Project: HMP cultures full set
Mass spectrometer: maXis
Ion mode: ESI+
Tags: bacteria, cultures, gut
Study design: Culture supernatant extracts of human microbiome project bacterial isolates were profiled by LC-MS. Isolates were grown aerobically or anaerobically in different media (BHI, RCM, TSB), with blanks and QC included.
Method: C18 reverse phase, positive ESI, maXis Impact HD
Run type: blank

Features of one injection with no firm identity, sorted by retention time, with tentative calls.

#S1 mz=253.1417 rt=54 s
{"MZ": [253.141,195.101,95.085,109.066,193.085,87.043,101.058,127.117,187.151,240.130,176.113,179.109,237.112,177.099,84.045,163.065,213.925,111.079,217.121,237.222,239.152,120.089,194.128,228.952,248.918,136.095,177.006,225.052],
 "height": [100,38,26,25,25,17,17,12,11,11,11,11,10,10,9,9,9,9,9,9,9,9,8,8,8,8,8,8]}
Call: Mass differences fit 2 H2O to 217.121. By mass alone: 95.085 C7H11+, 87.043 C4H7O2+. No confident formula. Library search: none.

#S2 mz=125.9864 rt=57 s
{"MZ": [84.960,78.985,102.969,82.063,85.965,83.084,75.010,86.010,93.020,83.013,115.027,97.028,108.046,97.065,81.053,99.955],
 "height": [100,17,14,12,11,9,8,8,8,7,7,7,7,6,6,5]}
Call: No confident formula. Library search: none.

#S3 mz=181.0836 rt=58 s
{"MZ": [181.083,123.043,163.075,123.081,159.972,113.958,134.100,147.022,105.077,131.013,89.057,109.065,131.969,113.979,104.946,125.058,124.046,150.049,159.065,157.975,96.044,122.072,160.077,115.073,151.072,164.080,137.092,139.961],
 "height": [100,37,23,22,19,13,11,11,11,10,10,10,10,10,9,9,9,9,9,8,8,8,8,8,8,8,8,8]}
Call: Tentative composition C8H14NaO3+. This scan alone may not settle the call.

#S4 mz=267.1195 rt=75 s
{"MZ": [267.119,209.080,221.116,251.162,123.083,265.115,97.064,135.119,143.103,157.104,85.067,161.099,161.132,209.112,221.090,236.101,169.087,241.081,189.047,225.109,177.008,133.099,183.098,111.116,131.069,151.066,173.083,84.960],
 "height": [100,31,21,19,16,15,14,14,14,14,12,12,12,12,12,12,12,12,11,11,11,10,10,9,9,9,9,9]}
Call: Mass differences fit C2H2O to 225.109. By mass alone: 111.116 C8H15+. No confident formula. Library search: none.

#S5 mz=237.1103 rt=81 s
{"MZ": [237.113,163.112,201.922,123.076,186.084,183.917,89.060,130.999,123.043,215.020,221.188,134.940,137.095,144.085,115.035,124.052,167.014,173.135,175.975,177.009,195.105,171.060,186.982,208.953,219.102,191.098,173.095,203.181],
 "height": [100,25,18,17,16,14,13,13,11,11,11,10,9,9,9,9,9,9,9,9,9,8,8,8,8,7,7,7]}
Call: By mass alone: 89.060 C4H9O2+. Commonly read as 89.060 (polyethylene glycol unit), though other structures fit. No confident formula. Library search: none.

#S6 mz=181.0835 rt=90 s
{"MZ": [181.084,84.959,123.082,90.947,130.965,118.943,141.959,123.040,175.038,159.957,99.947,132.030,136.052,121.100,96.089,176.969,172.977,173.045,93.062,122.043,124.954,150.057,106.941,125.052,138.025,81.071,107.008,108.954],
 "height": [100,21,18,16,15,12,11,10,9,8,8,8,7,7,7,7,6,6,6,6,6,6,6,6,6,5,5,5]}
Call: Tentative composition C8H14NaO3+. This spectrum alone may not be enough to confirm it.

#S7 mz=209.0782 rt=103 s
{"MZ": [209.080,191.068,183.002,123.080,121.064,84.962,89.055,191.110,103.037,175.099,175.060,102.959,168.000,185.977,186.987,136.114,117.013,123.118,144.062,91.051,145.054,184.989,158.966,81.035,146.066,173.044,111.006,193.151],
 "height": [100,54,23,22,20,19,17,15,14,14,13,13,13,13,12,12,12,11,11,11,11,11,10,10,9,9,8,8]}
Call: Mass differences fit H2O to 191.068. No confident formula. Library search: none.

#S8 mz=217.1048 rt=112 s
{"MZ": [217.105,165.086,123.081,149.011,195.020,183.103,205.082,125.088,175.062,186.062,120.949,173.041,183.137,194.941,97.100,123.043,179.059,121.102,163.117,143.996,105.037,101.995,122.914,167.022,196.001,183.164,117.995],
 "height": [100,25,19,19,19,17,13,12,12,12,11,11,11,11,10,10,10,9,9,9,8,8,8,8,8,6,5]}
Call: Mass differences fit CH5N to 186.062. No confident formula. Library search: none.

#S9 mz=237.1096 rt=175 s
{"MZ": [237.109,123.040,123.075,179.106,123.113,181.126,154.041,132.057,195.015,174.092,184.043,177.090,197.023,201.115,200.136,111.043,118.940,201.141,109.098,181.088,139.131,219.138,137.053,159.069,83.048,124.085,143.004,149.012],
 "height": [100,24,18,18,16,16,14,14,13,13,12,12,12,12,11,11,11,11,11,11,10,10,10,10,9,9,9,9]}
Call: Tentative composition C11H18NaO4+. This spectrum alone may not be enough to confirm it.

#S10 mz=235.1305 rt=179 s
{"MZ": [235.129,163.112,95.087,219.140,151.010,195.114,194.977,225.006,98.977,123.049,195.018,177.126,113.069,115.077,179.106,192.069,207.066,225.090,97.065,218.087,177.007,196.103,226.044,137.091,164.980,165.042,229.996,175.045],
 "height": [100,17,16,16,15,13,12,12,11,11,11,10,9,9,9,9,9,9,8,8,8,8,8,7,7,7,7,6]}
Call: Tentative composition C12H20NaO3+.

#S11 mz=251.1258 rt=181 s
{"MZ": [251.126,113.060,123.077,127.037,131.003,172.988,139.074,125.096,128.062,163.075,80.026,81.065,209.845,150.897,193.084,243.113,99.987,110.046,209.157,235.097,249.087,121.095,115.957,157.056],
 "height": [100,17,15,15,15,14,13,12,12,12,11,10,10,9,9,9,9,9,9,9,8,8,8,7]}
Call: Tentative composition C12H20NaO4+. This ion alone may not settle the call.

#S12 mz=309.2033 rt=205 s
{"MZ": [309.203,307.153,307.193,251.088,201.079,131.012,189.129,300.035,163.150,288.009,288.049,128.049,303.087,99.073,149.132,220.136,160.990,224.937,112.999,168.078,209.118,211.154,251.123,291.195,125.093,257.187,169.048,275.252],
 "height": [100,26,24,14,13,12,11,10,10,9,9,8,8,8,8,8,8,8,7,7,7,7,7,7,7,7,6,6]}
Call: By mass alone: 128.049 C9H6N+. No confident formula. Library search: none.

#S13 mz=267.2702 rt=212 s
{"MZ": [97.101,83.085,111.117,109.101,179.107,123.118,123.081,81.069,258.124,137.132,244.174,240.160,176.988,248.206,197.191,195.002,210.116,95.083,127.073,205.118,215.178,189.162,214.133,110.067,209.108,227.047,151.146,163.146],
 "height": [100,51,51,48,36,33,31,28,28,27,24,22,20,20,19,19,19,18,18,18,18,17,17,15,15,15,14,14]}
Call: Tentative composition C18H35O+. This spectrum alone may not be enough to confirm it.

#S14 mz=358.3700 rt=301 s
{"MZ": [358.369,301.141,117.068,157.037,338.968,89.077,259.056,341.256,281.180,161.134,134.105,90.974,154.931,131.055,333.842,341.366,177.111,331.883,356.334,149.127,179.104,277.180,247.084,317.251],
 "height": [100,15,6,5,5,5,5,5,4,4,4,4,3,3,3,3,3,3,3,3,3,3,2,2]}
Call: Tentative composition C22H48NO2+. This scan alone may not settle the call.

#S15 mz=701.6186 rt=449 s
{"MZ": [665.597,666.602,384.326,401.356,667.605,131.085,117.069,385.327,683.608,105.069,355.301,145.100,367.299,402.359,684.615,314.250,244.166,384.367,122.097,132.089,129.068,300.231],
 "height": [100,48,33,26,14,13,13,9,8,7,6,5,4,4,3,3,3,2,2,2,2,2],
 "label": ["C44H77N2O2+ (2 H2O lost)","","C26H42NO+","","","C10H11+","C9H9+","","C44H79N2O3+ (H2O lost)","C8H9+","C25H39O+","C11H13+","","","","","","","","","",""]}
Call: Tentative composition C44H81N2O4+.
Chance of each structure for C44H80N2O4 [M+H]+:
- CCCCCCC(O)CCCCCCCCCCC(=O)NCc1cccc(CNC(=O)CCCCCCCCCCC(O)CCCCCC)c1 (0.28)
- CCCCCCC(O)CCCCCCCCCCC(=O)NCc1ccc(CNC(=O)CCCCCCCCCCC(O)CCCCCC)cc1 (0.17)
- CCCCCCCC(O)CCCCCCCCCC(=O)NCc1cccc(CNC(=O)CCCCCCCCCC(O)CCCCCCC)c1 (0.03)
- something else (0.52)

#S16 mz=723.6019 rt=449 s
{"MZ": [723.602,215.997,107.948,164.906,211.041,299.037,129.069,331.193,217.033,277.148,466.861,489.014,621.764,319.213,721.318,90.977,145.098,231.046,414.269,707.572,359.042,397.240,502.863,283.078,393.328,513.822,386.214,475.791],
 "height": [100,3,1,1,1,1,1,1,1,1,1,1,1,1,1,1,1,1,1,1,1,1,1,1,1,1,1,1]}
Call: Tentative composition C44H80N2NaO4+. This ion alone may not settle the call.

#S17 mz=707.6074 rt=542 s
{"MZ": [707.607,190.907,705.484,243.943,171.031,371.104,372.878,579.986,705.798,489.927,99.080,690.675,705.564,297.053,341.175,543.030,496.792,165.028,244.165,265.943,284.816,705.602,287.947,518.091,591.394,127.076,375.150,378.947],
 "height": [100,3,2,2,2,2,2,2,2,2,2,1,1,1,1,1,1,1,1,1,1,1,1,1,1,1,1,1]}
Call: Tentative composition C44H80N2NaO3+. This ion alone may not settle the call.

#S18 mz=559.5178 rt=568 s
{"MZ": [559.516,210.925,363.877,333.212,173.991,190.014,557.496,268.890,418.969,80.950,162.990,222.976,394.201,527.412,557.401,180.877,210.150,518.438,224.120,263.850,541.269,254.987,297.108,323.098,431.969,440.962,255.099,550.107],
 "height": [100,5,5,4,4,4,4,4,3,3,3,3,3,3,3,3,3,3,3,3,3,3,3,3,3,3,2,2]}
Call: Composition C34H68N2NaO2+; not identified further. This ion alone may not settle the call.

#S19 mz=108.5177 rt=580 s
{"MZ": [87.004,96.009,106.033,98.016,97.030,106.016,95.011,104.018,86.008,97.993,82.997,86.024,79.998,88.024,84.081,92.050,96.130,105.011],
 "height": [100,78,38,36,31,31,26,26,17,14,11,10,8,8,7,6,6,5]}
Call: No confident formula. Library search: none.
